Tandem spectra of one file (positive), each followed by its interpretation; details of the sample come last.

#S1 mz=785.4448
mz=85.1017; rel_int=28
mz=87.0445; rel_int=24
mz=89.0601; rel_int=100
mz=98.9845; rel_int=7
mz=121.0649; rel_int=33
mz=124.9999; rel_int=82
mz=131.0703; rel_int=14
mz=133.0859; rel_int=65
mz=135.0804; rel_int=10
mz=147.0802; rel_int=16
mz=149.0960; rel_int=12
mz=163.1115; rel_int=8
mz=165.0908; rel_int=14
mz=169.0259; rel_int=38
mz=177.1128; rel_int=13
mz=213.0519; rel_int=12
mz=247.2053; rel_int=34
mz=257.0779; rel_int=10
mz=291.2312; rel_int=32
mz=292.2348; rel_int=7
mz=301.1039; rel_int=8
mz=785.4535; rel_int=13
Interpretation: Small ions: 149.0960 C10H13O+, 135.0804 C9H11O+, 131.0703 C6H11O3+, 121.0649 C8H9O+, 89.0601 C4H9O2+, 87.0445 C4H7O2+, 85.1017 C6H13+. Possible markers: 89.0601 (polyethylene glycol unit). Elutes at 5.1 min.

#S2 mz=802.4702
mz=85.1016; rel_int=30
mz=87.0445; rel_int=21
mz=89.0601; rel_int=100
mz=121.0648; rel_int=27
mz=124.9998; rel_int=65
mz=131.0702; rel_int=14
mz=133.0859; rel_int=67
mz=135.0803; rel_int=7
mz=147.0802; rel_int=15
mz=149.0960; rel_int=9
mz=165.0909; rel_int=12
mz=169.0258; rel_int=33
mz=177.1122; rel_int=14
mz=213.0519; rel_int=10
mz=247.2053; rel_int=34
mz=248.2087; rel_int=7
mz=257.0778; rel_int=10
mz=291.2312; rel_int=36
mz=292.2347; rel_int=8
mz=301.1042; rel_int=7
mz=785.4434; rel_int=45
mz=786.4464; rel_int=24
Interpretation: Losses from the precursor: NH3 to 785.4434. Small ions: 149.0960 C10H13O+, 135.0803 C9H11O+, 131.0702 C6H11O3+, 121.0648 C8H9O+, 89.0601 C4H9O2+, 87.0445 C4H7O2+, 85.1016 C6H13+. Possible markers: 89.0601 (polyethylene glycol unit). Elutes at 5.1 min.

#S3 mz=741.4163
mz=85.1017; rel_int=33; ann=C6H13+
mz=87.0445; rel_int=26; ann=C4H7O2+
mz=89.0602; rel_int=100; ann=C4H9O2+
mz=121.0649; rel_int=39; ann=C8H9O+
mz=124.9999; rel_int=92; ann=C2H6O4P+
mz=125.0961; rel_int=9; ann=C8H13O+
mz=133.0859; rel_int=68
mz=135.0803; rel_int=10; ann=C9H11O+
mz=147.0803; rel_int=18; ann=C10H11O+
mz=149.0959; rel_int=11; ann=C10H13O+
mz=163.1116; rel_int=10; ann=C11H15O+
mz=165.0909; rel_int=20; ann=C10H13O2+
mz=169.0258; rel_int=42; ann=C4H10O5P+
mz=177.1125; rel_int=13
mz=213.0519; rel_int=14; ann=C6H14O6P+
mz=227.1273; rel_int=10; ann=C12H19O4+
mz=247.2053; rel_int=41; ann=C17H27O+
mz=257.0781; rel_int=13; ann=C8H18O7P+
mz=291.2312; rel_int=40; ann=C19H31O2+
mz=292.2350; rel_int=9
mz=301.1040; rel_int=9; ann=C10H22O8P+
mz=741.4250; rel_int=19; ann=C35H66O14P+ (precursor)
Interpretation: Ion C35H66O14P+, likely [M+H]+ of C35H65O14P; structure open. Elutes at 5.1 min.
Possible structures for C35H65O14P [M+H]+ (probability): CCCCCCCCCc1ccc(OCCOCCOCCOCCOCCOCCOCCOCCOCCOCCOP(=O)(O)O)cc1: 0.47; CCCCCCCCCc1ccccc1OCCOCCOCCOCCOCCOCCOCCOCCOCCOCCOP(=O)(O)O: 0.05; something else: 0.48

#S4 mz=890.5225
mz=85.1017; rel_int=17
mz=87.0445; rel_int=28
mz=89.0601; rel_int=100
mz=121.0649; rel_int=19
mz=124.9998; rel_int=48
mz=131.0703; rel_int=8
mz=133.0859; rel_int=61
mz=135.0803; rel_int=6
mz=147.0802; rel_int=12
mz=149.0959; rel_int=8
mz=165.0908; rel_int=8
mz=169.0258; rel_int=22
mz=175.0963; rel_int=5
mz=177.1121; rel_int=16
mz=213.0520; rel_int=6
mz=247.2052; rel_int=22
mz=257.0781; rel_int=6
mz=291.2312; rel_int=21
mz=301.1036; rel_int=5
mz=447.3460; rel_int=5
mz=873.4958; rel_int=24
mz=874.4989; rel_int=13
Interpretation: Losses from the precursor: NH3 to 873.4958. Small ions: 149.0959 C10H13O+, 135.0803 C9H11O+, 131.0703 C6H11O3+, 121.0649 C8H9O+, 89.0601 C4H9O2+, 87.0445 C4H7O2+, 85.1017 C6H13+. Possible markers: 89.0601 (polyethylene glycol unit). Elutes at 5.1 min.

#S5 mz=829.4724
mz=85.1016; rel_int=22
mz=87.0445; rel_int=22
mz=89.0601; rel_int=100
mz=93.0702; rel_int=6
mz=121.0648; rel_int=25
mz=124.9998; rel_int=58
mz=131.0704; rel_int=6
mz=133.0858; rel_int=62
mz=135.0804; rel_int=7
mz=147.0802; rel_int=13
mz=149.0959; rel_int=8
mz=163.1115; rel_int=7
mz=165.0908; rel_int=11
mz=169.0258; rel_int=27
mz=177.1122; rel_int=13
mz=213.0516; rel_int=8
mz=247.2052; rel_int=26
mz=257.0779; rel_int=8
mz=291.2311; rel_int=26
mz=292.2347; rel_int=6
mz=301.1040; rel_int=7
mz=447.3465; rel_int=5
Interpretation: Small ions: 149.0959 C10H13O+, 135.0804 C9H11O+, 131.0704 C6H11O3+, 121.0648 C8H9O+, 93.0702 C7H9+, 89.0601 C4H9O2+, 87.0445 C4H7O2+, 85.1016 C6H13+. Possible markers: 89.0601 (polyethylene glycol unit). Elutes at 5.1 min.

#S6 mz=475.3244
mz=80.0549; rel_int=1
mz=85.1016; rel_int=4; ann=C6H13+
mz=87.0445; rel_int=2; ann=C4H7O2+
mz=89.0601; rel_int=11; ann=C4H9O2+
mz=93.0702; rel_int=2; ann=C7H9+
mz=102.0678; rel_int=1
mz=107.0856; rel_int=1; ann=C8H11+
mz=121.0648; rel_int=14; ann=C8H9O+
mz=124.9998; rel_int=6
mz=133.0858; rel_int=6
mz=135.0804; rel_int=1; ann=C9H11O+
mz=147.0802; rel_int=1; ann=C10H11O+
mz=149.0961; rel_int=1; ann=C10H13O+
mz=163.1117; rel_int=1; ann=C11H15O+
mz=165.0908; rel_int=8; ann=C10H13O2+
mz=169.0259; rel_int=3
mz=177.1121; rel_int=1
mz=209.1168; rel_int=2; ann=C12H17O3+
mz=247.2052; rel_int=2; ann=C17H27O+
mz=291.2310; rel_int=2
mz=351.1196; rel_int=10
mz=475.3235; rel_int=100; ann=C23H48NaO8+ (precursor)
Interpretation: Ion C23H48NaO8+, likely [M+Na]+ of C23H48O8; structure open. Likely class: Organooxygen compounds. Another ion of the same compound would help confirm this. Elutes at 5.1 min.

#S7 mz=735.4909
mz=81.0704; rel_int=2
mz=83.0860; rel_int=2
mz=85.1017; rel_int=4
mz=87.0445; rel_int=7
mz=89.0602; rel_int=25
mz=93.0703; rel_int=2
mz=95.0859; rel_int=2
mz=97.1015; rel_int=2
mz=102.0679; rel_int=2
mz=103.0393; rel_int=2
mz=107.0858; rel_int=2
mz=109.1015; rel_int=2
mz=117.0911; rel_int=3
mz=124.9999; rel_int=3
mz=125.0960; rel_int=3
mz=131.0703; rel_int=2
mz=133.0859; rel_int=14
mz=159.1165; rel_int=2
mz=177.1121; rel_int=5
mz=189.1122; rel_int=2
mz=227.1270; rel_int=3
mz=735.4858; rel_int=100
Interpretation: Small ions: 159.1165 C12H15+, 131.0703 C6H11O3+, 125.0960 C8H13O+, 117.0911 C6H13O2+, 109.1015 C8H13+, 107.0858 C8H11+, 103.0393 C4H7O3+, 97.1015 C7H13+, 95.0859 C7H11+, 93.0703 C7H9+, 89.0602 C4H9O2+, 87.0445 C4H7O2+, 85.1017 C6H13+, 83.0860 C6H11+, 81.0704 C6H9+. Possible markers: 89.0602 (polyethylene glycol unit). Candidate ion formulas, none certain: C38H71O13+ 0.14. Elutes at 5.1 min.

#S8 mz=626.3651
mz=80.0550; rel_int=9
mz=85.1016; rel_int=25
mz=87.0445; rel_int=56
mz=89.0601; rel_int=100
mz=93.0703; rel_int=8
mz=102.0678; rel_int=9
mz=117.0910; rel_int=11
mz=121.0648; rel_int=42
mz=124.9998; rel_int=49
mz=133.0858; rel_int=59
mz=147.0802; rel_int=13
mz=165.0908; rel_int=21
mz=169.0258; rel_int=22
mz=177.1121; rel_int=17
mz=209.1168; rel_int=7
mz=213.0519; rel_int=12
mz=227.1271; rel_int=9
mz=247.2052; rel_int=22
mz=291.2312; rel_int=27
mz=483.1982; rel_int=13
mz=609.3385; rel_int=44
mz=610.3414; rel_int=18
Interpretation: Losses from the precursor: NH3 to 609.3385. Small ions: 121.0648 C8H9O+, 117.0910 C6H13O2+, 93.0703 C7H9+, 89.0601 C4H9O2+, 87.0445 C4H7O2+, 85.1016 C6H13+. Possible markers: 89.0601 (polyethylene glycol unit). Candidate ion formulas, none certain: C29H57NO11P+ 0.19; C34H53NNaO8+ 0.12. Elutes at 5.1 min.

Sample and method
Source given for the study: drinking fountain
Mass spectrometer: Q Exactive
Preparation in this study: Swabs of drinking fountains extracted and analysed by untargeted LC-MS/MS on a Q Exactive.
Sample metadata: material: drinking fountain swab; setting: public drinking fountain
Dataset: Wide MS Course Human Habitat Group 5
Keywords: Metabolomics, Meta-metabolimcs
MassIVE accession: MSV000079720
